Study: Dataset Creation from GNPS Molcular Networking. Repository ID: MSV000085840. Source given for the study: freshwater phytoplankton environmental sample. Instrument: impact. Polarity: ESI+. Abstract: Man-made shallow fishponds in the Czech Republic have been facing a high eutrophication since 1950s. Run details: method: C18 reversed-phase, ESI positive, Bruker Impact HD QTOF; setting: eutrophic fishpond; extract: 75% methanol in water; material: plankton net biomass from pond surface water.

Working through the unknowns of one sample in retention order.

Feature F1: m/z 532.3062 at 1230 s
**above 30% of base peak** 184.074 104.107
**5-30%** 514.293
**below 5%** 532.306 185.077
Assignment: Probably PC 18:3, C26H46NO8P, as [M+H]+. Estimated probability 0.73.
Peak formulas, by exact mass: 104.107 = C5H14NO+; 184.074 = C5H15NO4P+; 514.293 = C26H45NO7P+ loss of H2O; 532.306 = precursor

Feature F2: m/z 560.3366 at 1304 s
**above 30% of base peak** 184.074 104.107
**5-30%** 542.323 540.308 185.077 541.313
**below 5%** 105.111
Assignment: Likely formula C28H50NO8P ([M+H]+, ion C28H51NO8P+). Likely class: Glycerophospholipids. Estimated probability 0.98.
Peak formulas, by exact mass: 104.107 = C5H14NO+; 184.074 = C5H15NO4P+; 542.323 = C28H49NO7P+ loss of H2O

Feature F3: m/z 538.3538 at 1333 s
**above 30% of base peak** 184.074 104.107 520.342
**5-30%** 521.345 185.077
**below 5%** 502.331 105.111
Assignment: Probably LPC 18:1;O, C26H52NO8P, as [M+H]+. Estimated probability 0.89.
Peak formulas, by exact mass: 104.107 = C5H14NO+; 184.074 = C5H15NO4P+; 502.331 = C26H49NO6P+ loss of 2 H2O; 520.342 = C26H51NO7P+ loss of H2O

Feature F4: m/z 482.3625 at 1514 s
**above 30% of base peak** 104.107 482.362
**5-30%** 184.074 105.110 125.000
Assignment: Probably LPC O-16:0, C24H52NO6P, as [M+H]+. Estimated probability 0.84.
Peak formulas, by exact mass: 104.107 = C5H14NO+; 125.000 = C2H6O4P+; 184.074 = C5H15NO4P+; 482.362 = precursor

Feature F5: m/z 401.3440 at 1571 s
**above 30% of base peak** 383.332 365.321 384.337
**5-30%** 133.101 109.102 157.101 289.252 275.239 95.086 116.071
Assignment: Likely formula C27H44O2 ([M+H]+, ion C27H45O2+). Likely class: Steroids and steroid derivatives. Estimated probability 0.82.
Candidates for C27H44O2 [M+H]+, with the chance of each: 9% C=C1CCC(O)CC1=CC=C1C(O)CCC2(C)C1CCC2C(C)CCCC(C)C; 5% Cholesta-5,7-diene-1,3-diol, CC(C)CCCC(C)C1CCC2C3=CC=C4CC(O)CC(O)C4(C)C3CCC21C; 5% Colestolone, CC(C)CCCC(C)C1CC(=O)C2=C3CCC4CC(O)CCC4(C)C3CCC21C; 4% cholesta-5,7-dien-3beta,4beta-diol, CC(C)CCCC(C)C1CCC2C3=CC=C4C(O)C(O)CCC4(C)C3CCC21C; 77% other
Peak formulas, by exact mass: 95.086 = C7H11+; 109.102 = C8H13+; 133.101 = C10H13+; 157.101 = C12H13+; 275.239 = C19H31O+ loss of C8H14O; 365.321 = C27H41+ loss of 2 H2O; 383.332 = C27H43O+ loss of H2O

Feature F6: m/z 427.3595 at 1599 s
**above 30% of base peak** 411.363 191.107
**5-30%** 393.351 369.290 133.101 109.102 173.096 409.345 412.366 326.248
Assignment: Composition C29H47O2+; not identified further.

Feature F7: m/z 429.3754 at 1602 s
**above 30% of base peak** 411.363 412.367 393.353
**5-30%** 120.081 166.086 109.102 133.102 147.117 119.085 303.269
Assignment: Mass differences fit H2O to 411.363, 2 H2O to 393.353. Low-mass fragments fit 147.117 C11H15+, 133.102 C10H13+, 120.081 C8H10N+, 119.085 C9H11+, 109.102 C8H13+. Commonly read as 120.081 (phenylalanine immonium), though other structures fit.

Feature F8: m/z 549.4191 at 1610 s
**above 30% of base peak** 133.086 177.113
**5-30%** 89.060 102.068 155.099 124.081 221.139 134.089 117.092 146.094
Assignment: Low-mass fragments fit 117.092 C6H13O2+, 89.060 C4H9O2+. Commonly read as 89.060 (polyethylene glycol unit), though other structures fit.

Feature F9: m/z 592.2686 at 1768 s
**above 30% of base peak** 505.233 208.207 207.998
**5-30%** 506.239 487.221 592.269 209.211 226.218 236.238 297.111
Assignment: Probably LPS 22:6, C28H44NO9P, as [M+Na]+. Another ion of the same compound would help confirm this. Estimated probability 0.79.
Peak formulas, by exact mass: 207.998 = C3H8NNaO6P+; 208.207 = C14H26N+; 226.218 = C14H28NO+; 236.238 = C16H30N+; 505.233 = C25H39NaO7P+ loss of C3H5NO2; 592.269 = precursor
